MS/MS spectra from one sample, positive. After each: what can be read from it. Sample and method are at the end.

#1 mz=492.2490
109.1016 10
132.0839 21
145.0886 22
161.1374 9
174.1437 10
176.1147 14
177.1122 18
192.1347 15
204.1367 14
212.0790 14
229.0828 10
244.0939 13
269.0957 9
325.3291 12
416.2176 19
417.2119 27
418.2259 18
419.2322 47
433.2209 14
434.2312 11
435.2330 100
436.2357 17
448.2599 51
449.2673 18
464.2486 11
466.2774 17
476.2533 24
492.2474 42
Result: Mass differences fit CO2 to 448.2599. Fragments with one fitting formula: 109.1016 C8H13+. Elutes at 4.0 min.

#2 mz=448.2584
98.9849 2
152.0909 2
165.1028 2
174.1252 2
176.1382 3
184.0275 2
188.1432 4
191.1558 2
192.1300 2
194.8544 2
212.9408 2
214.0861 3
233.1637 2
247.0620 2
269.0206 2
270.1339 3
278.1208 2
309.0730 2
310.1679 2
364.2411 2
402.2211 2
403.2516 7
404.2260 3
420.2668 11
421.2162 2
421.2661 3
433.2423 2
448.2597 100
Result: Ranked ion formulas (unconfirmed): C27H34N3O3+, score 0.19. Elutes at 3.9 min.

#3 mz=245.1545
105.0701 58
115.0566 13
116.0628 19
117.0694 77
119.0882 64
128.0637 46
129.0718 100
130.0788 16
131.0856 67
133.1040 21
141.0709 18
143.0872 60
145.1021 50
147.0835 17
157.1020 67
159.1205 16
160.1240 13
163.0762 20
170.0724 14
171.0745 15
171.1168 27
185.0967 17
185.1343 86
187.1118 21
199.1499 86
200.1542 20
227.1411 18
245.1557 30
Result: The ion is C16H21O2+. Elutes at 4.2 min.

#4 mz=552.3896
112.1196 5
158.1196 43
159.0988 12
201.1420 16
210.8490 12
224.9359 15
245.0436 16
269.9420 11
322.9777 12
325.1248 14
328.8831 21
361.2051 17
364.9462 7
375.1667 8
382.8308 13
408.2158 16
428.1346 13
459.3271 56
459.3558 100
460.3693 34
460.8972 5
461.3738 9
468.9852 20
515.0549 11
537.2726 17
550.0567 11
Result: Tentative composition C31H54NO7+. Much of the strong signal is not assigned to this ion. Elutes at 3.8 min.

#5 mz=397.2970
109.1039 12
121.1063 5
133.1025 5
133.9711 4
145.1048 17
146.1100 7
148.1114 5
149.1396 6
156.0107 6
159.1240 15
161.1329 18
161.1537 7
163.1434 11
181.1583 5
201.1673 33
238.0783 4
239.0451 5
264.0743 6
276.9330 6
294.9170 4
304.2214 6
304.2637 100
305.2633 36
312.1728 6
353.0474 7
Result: Fragments with one fitting formula: 163.1434 C7H19N2O2+, 161.1537 C9H21O2+, 161.1329 C12H17+, 149.1396 C5H17N4O+. Elutes at 3.3 min.

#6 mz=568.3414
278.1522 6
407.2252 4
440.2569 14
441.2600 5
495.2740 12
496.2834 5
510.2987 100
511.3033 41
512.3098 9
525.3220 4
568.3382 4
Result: Ranked ion formulas (unconfirmed): C30H51NO7P+, score 0.15. Elutes at 5.6 min.

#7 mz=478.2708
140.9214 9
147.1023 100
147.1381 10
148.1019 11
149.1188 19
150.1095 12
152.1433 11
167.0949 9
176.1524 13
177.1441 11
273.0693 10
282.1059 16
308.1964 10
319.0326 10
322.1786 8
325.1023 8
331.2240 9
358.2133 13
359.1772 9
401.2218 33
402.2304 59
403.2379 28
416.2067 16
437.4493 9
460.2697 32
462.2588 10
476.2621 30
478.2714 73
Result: Mass differences fit C2H5NO2 to 403.2379. Fragments with one fitting formula: 152.1433 C10H18N+, 147.1381 C8H19O2+. Elutes at 4.3 min.

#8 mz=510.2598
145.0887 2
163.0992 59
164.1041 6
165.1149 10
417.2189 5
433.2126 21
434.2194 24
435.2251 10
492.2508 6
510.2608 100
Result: Ranked ion formulas (unconfirmed): C26H41NO7P+, score 0.62; C28H36N3O6+, score 0.11. If right, neutral C26H40NO7P, [M+H]+. If C26H41NO7P+: main product ions: 492.2508 C26H39NO6P+, 433.2126 C24H34O5P+, 417.2189 C24H34O4P+. Mass differences fit H2O to 492.2508. Elutes at 4.1 min.

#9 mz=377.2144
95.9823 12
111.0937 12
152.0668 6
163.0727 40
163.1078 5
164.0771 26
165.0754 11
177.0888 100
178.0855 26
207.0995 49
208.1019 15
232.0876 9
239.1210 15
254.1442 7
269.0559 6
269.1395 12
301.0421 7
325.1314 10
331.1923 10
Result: [M+H]+ of C14H28N6O6, probably COCN(CO)c1nc(N(COC)COC)nc(N(COC)COC)n1. Elutes at 3.7 min.
Chance of each structure for C14H28N6O6 [M+H]+: 0.83 COCN(CO)c1nc(N(COC)COC)nc(N(COC)COC)n1 | 0.17 something else
Assigned peaks: 254.1442 C7H20N5O5+ | 207.0995 C8H11N6O+ | 178.0855 C10H12NO2+ | 177.0888 C7H9N6+ | 163.1078 C6H15N2O3+ | 163.0727 C6H7N6+ | 152.0668 C3H10N3O4+

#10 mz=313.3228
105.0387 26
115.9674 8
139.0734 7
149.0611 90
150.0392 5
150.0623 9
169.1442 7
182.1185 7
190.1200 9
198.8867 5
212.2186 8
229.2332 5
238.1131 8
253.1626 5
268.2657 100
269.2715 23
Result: Tentative composition C19H41N2O+. A better scan would help confirm this. Elutes at 5.6 min.

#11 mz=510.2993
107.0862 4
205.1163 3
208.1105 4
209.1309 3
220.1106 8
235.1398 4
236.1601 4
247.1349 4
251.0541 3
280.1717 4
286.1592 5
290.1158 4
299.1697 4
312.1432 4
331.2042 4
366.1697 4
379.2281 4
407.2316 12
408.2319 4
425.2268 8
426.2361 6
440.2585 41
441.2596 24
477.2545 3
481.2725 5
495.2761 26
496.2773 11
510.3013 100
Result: Fragments with one fitting formula: 107.0862 C8H11+. Elutes at 5.6 min.

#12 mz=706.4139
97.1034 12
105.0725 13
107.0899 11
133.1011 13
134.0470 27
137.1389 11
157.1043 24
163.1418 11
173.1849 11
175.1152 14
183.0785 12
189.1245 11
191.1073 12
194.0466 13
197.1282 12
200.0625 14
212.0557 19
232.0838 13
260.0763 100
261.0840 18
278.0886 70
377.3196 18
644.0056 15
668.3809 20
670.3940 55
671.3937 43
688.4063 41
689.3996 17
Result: Mass differences fit H2O to 688.4063, 2 H2O to 670.3940. Fragments with one fitting formula: 133.1011 C10H13+. Elutes at 6.5 min.

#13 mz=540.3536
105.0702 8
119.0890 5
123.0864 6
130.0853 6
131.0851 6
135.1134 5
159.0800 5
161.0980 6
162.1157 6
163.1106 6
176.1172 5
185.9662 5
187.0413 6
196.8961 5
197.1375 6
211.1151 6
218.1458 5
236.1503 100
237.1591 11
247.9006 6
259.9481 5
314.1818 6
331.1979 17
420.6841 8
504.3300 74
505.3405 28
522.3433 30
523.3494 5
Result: Tentative composition C29H50NO8+. Elutes at 4.5 min.
Assigned peaks: 522.3433 C29H48NO7+ | 504.3300 C29H46NO6+ | 314.1818 C12H28NO8+ | 236.1503 C10H22NO5+ | 163.1106 C11H15O+ | 159.0800 C11H11O+ | 131.0851 C10H11+ | 130.0853 C6H12NO2+ | 105.0702 C8H9+

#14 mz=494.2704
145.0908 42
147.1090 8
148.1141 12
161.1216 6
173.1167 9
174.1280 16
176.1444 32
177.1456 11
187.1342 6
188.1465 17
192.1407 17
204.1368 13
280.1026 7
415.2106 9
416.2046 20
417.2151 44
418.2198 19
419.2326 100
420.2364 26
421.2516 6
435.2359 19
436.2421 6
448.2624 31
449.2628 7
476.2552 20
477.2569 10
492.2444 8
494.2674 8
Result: Mass differences fit CH2O2 to 448.2624. Fragments with one fitting formula: 174.1280 C12H16N+. Elutes at 4.1 min.

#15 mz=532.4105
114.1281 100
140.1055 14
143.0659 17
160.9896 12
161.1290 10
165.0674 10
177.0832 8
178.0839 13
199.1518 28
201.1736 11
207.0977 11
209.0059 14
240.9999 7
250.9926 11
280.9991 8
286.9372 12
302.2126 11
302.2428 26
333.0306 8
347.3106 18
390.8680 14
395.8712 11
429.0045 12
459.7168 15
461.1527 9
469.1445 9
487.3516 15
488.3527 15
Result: Mass differences fit C2H7N to 487.3516. Fragments with one fitting formula: 114.1281 C7H16N+. Elutes at 3.6 min.

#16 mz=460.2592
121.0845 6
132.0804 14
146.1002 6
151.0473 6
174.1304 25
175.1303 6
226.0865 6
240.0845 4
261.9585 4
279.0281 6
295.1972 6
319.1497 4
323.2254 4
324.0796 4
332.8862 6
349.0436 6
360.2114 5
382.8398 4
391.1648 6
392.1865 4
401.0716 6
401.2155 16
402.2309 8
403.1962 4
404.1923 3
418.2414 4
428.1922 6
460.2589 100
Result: Fragments with one fitting formula: 132.0804 C9H10N+, 121.0845 C5H13O3+. Elutes at 4.1 min.

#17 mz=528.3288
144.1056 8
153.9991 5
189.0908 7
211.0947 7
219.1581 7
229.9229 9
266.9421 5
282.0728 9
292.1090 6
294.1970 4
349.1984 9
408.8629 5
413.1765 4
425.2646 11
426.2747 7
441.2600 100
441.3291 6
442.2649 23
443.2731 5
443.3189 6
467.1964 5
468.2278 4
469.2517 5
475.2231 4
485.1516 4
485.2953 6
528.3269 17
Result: Probably LDGTS 19:5, C29H47NO6, as [M+Na]+. This ion alone may not settle the call. Elutes at 6.0 min.
Assigned peaks: 528.3269 C29H47NNaO6+ precursor | 469.2517 C26H38NaO6+ | 443.3189 C28H43O4+ | 443.2731 C25H40NaO5+ | 219.1581 C11H23O4+ | 189.0908 C12H13O2+

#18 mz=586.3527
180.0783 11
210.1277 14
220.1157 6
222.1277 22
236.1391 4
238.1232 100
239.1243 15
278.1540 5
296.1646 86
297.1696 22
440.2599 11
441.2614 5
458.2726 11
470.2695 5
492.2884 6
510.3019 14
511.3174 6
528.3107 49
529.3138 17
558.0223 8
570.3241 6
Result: Ranked ion formulas (unconfirmed): C37H48NO5+, score 0.22. Elutes at 5.6 min.

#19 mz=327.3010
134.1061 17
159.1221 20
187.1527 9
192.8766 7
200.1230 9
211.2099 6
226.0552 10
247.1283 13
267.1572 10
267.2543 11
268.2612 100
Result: Ranked ion formulas (unconfirmed): C19H39N2O2+, score 0.25. Elutes at 5.7 min.

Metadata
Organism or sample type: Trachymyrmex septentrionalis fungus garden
Mass spectrometer: maXis
Study design: Fungus garden extracts from Trachymyrmex septentrionalis ant colonies were profiled by LC-MS/MS to test an ion identity networking workflow. The design is observational across colonies, with methanol blanks and a standard mix.
Latitude and longitude as deposited: 34.68 N, 78.60 W
Method: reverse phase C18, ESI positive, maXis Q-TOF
Material: fungus garden
Extract: dichloromethane-methanol 2:1
Data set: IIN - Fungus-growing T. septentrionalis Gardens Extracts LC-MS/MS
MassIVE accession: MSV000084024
